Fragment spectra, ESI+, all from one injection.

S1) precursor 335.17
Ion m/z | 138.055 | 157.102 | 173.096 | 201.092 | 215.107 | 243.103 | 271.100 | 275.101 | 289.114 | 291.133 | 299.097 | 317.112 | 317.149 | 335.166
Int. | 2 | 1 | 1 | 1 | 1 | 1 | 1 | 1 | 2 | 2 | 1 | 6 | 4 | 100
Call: Low-mass fragments fit 138.055 C7H8NO2+. Observed at 156 s.

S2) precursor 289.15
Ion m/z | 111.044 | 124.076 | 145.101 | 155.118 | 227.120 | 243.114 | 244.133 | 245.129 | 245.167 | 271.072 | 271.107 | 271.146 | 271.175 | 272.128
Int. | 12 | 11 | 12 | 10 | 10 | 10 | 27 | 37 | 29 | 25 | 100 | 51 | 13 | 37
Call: Low-mass fragments fit 155.118 C8H15N2O+, 124.076 C7H10NO+. Observed at 40 s.

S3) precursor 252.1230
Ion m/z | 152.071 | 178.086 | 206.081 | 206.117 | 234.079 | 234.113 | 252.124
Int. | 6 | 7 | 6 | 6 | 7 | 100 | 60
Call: Low-mass fragments fit 152.071 C8H10NO2+. Observed at 126 s.

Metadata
Source given for the study: environmental samples
Mass spectrometer: Q Exactive
Preparation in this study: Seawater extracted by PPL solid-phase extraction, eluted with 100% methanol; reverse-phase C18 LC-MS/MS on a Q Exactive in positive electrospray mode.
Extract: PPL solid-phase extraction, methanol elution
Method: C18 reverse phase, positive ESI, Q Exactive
Material: seawater dissolved organic matter
Study: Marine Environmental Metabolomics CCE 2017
